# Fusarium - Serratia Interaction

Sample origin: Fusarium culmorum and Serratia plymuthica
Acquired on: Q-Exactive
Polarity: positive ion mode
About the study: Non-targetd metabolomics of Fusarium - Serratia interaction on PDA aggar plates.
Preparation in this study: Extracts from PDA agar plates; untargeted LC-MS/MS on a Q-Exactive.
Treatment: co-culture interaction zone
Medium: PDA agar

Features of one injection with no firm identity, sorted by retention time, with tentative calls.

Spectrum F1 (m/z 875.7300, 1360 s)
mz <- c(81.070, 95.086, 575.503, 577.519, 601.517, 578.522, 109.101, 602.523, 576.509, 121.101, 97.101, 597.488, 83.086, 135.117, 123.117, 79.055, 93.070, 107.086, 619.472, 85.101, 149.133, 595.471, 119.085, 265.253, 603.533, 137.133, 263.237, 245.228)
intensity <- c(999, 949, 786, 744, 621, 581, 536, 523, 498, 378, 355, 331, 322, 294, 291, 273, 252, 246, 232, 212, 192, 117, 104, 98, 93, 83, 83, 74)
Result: Small ions: 149.133 C11H17+, 137.133 C10H17+, 135.117 C10H15+, 123.117 C9H15+, 121.101 C9H13+, 119.085 C9H11+, 109.101 C8H13+, 107.086 C8H11+, 97.101 C7H13+, 95.086 C7H11+, 93.070 C7H9+, 85.101 C6H13+, 83.086 C6H11+, 81.070 C6H9+, 79.055 C6H7+. No confident formula. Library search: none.

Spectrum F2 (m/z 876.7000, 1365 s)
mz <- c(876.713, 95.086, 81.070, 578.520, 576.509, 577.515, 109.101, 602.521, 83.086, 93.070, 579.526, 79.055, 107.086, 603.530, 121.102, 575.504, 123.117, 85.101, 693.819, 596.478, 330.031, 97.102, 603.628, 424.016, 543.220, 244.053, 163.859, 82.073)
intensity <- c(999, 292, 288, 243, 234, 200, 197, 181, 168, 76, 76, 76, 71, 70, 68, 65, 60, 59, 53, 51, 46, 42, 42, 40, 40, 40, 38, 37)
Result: Small ions: 123.117 C9H15+, 121.102 C9H13+, 109.101 C8H13+, 107.086 C8H11+, 97.102 C7H13+, 95.086 C7H11+, 93.070 C7H9+, 85.101 C6H13+, 83.086 C6H11+, 81.070 C6H9+, 79.055 C6H7+. No confident formula. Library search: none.

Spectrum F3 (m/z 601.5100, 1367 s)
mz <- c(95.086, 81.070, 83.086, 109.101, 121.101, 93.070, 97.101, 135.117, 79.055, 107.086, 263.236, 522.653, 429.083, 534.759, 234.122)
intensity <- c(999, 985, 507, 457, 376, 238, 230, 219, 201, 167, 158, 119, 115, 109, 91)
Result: Small ions: 135.117 C10H15+, 121.101 C9H13+, 109.101 C8H13+, 107.086 C8H11+, 97.101 C7H13+, 95.086 C7H11+, 93.070 C7H9+, 83.086 C6H11+, 81.070 C6H9+, 79.055 C6H7+. Formula candidates: C41H65N2O+, score 0.26. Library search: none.

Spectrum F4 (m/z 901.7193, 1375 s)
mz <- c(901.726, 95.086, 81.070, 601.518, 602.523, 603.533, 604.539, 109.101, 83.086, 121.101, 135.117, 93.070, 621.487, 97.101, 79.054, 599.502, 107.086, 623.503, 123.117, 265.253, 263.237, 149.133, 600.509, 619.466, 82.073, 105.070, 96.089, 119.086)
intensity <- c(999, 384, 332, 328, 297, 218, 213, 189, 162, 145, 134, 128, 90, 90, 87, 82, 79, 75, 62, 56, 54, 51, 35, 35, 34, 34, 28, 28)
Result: Tentative composition C57H98NaO6+. (p = 0.53).
Peak assignments: 901.726: C57H98NaO6+ precursor; 619.466: C39H64NaO4+; 265.253: C18H33O+; 263.237: C18H31O+; 149.133: C11H17+; 135.117: C10H15+; 123.117: C9H15+; 121.101: C9H13+; 119.086: C9H11+; 109.101: C8H13+; 107.086: C8H11+; 105.070: C8H9+; 97.101: C7H13+; 95.086: C7H11+; 93.070: C7H9+; 83.086: C6H11+; 81.070: C6H9+; 79.054: C6H7+
